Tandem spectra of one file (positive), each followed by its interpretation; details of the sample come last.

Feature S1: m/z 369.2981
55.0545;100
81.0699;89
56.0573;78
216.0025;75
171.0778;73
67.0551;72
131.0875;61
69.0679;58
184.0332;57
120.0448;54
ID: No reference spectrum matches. Formula: undetermined. Fragments with one fitting formula: 81.0699 C6H9+, 67.0551 C5H7+, 55.0545 C4H7+. Observed at 363 s.

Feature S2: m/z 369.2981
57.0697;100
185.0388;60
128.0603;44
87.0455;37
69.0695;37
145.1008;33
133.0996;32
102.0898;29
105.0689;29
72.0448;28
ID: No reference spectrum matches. Formula: undetermined. Fragments with one fitting formula: 145.1008 C11H13+, 105.0689 C8H9+, 72.0448 C3H6NO+, 69.0695 C5H9+, 57.0697 C4H9+. Observed at 363 s.

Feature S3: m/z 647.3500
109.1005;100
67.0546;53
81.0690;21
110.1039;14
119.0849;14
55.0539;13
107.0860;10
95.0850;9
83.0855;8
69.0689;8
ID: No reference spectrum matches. Formula: undetermined. Fragments with one fitting formula: 119.0849 C9H11+, 109.1005 C8H13+, 107.0860 C8H11+, 95.0850 C7H11+, 83.0855 C6H11+, 81.0690 C6H9+, 67.0546 C5H7+, 55.0539 C4H7+. Observed at 402 s.

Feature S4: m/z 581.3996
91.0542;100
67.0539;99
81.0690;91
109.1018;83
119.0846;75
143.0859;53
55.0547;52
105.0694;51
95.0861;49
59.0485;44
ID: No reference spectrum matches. Formula: undetermined. Fragments with one fitting formula: 143.0859 C11H11+, 119.0846 C9H11+, 109.1018 C8H13+, 105.0694 C8H9+, 95.0861 C7H11+, 91.0542 C7H7+, 81.0690 C6H9+, 67.0539 C5H7+, 59.0485 C3H7O+, 55.0547 C4H7+. Observed at 385 s.

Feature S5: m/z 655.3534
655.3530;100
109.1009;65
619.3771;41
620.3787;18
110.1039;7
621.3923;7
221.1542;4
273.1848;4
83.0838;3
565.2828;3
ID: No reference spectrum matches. Formula: undetermined. Precursor loses HCl to 619.3771. Fragments with one fitting formula: 109.1009 C8H13+. Observed at 406 s.

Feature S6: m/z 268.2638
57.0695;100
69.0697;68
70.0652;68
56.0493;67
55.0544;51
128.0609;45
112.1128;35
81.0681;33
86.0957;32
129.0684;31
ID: Ion C17H34NO+, likely [M+H]+ of C17H33NO; structure open. Observed at 362 s.
Peak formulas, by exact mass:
- 55.0544 = C4H7+
- 56.0493 = C3H6N+
- 57.0695 = C4H9+
- 69.0697 = C5H9+
- 70.0652 = C4H8N+
- 86.0957 = C5H12N+
- 112.1128 = C7H14N+

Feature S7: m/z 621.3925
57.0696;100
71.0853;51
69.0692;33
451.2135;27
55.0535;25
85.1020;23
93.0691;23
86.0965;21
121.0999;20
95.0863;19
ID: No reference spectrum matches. Formula: undetermined. Fragments with one fitting formula: 95.0863 C7H11+, 93.0691 C7H9+, 86.0965 C5H12N+, 85.1020 C6H13+, 71.0853 C5H11+, 69.0692 C5H9+, 57.0696 C4H9+, 55.0535 C4H7+. Observed at 394 s.

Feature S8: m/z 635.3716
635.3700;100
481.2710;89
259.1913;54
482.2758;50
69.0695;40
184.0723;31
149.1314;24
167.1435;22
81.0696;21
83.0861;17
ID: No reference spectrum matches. Formula: undetermined. Fragments with one fitting formula: 167.1435 C11H19O+, 83.0861 C6H11+, 81.0696 C6H9+, 69.0695 C5H9+. Observed at 373 s.

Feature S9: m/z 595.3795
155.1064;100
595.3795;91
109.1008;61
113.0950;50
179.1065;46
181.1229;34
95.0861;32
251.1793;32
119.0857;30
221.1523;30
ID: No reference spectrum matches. Formula: undetermined. Fragments with one fitting formula: 119.0857 C9H11+, 109.1008 C8H13+, 95.0861 C7H11+. Observed at 411 s.

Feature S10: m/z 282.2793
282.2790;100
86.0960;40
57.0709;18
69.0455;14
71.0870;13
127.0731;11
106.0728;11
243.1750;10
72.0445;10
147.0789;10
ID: Composition C18H36NO+; not identified further. Observed at 412 s.

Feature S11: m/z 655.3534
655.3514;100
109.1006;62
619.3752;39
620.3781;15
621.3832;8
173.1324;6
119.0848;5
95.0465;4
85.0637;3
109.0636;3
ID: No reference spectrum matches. Formula: undetermined. Precursor loses HCl to 619.3752. Fragments with one fitting formula: 173.1324 C13H17+, 119.0848 C9H11+, 109.1006 C8H13+. Observed at 407 s.

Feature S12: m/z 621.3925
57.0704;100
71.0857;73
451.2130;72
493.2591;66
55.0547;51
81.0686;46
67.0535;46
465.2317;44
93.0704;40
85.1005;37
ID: Best ion formula, uncertain: C40H54NaO4+. Another ion of the same compound would help confirm this. Observed at 393 s.

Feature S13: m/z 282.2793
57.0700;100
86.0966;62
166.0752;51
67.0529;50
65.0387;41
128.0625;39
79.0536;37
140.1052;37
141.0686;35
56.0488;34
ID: Ion C18H36NO+, likely [M+H]+ of C18H35NO; structure open. Observed at 411 s.

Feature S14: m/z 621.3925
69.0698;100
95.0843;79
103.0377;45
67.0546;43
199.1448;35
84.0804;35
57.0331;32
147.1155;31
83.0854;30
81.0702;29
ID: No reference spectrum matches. Formula: undetermined. Fragments with one fitting formula: 84.0804 C5H10N+, 83.0854 C6H11+, 81.0702 C6H9+, 69.0698 C5H9+, 67.0546 C5H7+, 57.0331 C3H5O+. Observed at 382 s.

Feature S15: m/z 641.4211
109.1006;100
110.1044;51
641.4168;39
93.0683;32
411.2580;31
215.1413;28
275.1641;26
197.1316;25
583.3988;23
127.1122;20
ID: Best ion formula, uncertain: C42H57O5+. This scan alone may not settle the call. Observed at 402 s.

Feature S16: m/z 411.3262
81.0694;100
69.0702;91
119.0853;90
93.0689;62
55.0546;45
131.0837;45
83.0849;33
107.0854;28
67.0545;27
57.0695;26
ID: Best ion formula, uncertain: C28H43O2+. Observed at 382 s.
Peak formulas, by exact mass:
- 55.0546 = C4H7+
- 57.0695 = C4H9+
- 67.0545 = C5H7+
- 69.0702 = C5H9+
- 81.0694 = C6H9+
- 83.0849 = C6H11+
- 93.0689 = C7H9+
- 107.0854 = C8H11+
- 119.0853 = C9H11+

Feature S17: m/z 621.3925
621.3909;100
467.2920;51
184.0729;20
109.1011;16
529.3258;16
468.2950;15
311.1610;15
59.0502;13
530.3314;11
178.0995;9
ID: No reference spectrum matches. Formula: undetermined. Fragments with one fitting formula: 109.1011 C8H13+. Observed at 383 s.

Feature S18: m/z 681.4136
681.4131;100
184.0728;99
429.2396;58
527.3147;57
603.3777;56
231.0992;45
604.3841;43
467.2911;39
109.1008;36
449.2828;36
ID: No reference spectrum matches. Formula: undetermined. Fragments with one fitting formula: 109.1008 C8H13+. Observed at 400 s.

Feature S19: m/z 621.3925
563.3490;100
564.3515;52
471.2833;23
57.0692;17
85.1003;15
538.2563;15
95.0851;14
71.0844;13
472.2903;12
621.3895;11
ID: Ion C40H54NaO4+, likely [M+Na]+ of C40H54O4; structure open. Class: Prenol lipids. Another ion of the same compound would help confirm this. Observed at 392 s.
Peak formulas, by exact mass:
- 57.0692 = C4H9+
- 85.1003 = C6H13+
- 95.0851 = C7H11+
- 621.3895 = C40H54NaO4+ (precursor)

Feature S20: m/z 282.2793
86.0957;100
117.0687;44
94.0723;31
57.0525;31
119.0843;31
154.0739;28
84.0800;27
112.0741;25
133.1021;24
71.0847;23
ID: Composition C18H36NO+; not identified further. Observed at 412 s.

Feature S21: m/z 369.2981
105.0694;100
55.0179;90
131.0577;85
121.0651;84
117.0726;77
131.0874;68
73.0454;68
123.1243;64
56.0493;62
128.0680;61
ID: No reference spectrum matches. Formula: undetermined. Fragments with one fitting formula: 121.0651 C8H9O+, 105.0694 C8H9+, 56.0493 C3H6N+, 55.0179 C3H3O+. Observed at 367 s.

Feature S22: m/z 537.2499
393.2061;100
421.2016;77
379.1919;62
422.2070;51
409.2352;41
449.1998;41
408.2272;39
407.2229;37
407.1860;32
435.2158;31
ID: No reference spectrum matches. Formula: undetermined. Observed at 358 s.

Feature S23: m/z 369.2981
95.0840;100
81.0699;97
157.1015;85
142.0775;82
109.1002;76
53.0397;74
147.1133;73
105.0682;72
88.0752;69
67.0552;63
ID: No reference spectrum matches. Formula: undetermined. Fragments with one fitting formula: 157.1015 C12H13+, 109.1002 C8H13+, 88.0752 C4H10NO+, 81.0699 C6H9+. Observed at 367 s.

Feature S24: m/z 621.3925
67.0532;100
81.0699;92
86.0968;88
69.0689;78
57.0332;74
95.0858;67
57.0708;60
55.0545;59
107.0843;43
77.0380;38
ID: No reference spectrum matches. Formula: undetermined. Fragments with one fitting formula: 95.0858 C7H11+, 86.0968 C5H12N+, 81.0699 C6H9+, 77.0380 C6H5+, 57.0332 C3H5O+, 55.0545 C4H7+. Observed at 381 s.

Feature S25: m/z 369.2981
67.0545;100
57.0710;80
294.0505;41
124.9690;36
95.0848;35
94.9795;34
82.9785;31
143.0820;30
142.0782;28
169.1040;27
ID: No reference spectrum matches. Formula: undetermined. Fragments with one fitting formula: 95.0848 C7H11+, 67.0545 C5H7+. Observed at 364 s.

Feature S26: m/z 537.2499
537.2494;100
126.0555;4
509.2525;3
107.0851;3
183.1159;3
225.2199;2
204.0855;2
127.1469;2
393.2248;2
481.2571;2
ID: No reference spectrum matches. Formula: undetermined. Precursor loses CO to 509.2525. Fragments with one fitting formula: 126.0555 C6H8NO2+, 107.0851 C8H11+. Observed at 358 s.

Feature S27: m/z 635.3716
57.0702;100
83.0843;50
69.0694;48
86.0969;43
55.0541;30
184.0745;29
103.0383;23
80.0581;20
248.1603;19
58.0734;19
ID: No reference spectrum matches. Formula: undetermined. Fragments with one fitting formula: 103.0383 C4H7O3+, 86.0969 C5H12N+, 69.0694 C5H9+, 57.0702 C4H9+, 55.0541 C4H7+. Observed at 388 s.

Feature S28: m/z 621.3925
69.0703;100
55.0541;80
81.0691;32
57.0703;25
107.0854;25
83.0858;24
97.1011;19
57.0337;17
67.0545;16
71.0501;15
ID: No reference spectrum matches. Formula: undetermined. Fragments with one fitting formula: 107.0854 C8H11+, 97.1011 C7H13+, 83.0858 C6H11+, 81.0691 C6H9+, 69.0703 C5H9+, 67.0545 C5H7+, 57.0703 C4H9+, 57.0337 C3H5O+, 55.0541 C4H7+. Observed at 374 s.

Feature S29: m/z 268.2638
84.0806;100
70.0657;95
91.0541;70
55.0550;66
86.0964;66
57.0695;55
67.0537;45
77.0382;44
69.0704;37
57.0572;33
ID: Best ion formula, uncertain: C17H34NO+. Observed at 359 s.
Peak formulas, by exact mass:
- 55.0550 = C4H7+
- 57.0695 = C4H9+
- 67.0537 = C5H7+
- 69.0704 = C5H9+
- 70.0657 = C4H8N+
- 77.0382 = C6H5+
- 84.0806 = C5H10N+
- 86.0964 = C5H12N+
- 91.0541 = C7H7+

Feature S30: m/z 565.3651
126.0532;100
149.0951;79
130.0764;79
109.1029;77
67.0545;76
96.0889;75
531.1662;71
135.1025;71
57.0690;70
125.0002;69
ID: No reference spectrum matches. Formula: undetermined. Fragments with one fitting formula: 67.0545 C5H7+, 57.0690 C4H9+. Observed at 410 s.

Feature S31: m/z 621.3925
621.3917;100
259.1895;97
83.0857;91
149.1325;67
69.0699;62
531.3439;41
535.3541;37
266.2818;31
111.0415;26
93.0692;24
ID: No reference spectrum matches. Formula: undetermined. Fragments with one fitting formula: 149.1325 C11H17+, 93.0692 C7H9+, 83.0857 C6H11+, 69.0699 C5H9+. Observed at 373 s.

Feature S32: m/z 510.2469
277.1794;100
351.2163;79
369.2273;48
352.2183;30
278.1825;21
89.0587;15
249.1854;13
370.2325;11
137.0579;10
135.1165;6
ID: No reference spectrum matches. Formula: undetermined. Precursor loses C2H8NO4P to 369.2273. Fragments with one fitting formula: 135.1165 C10H15+, 89.0587 C4H9O2+. Observed at 408 s.

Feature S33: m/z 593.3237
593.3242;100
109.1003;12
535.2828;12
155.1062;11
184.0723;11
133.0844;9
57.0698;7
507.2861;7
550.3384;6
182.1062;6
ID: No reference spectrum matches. Formula: undetermined. Fragments with one fitting formula: 109.1003 C8H13+, 57.0698 C4H9+. Observed at 359 s.

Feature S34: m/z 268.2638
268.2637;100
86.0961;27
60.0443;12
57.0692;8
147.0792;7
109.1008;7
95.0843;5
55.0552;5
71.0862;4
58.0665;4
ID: Ion C17H34NO+, likely [M+H]+ of C17H33NO; structure open. Observed at 361 s.
Peak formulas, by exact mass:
- 57.0692 = C4H9+
- 60.0443 = C2H6NO+
- 71.0862 = C5H11+
- 86.0961 = C5H12N+
- 109.1008 = C8H13+
- 268.2637 = C17H34NO+ (precursor)

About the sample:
Species: Tunicata
MS platform: 6545 Q-TOF LC/MS
Preparation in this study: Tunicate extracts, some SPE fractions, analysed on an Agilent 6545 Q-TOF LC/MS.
Material: tunicate
Method: Agilent 6545 Q-TOF LC/MS
Data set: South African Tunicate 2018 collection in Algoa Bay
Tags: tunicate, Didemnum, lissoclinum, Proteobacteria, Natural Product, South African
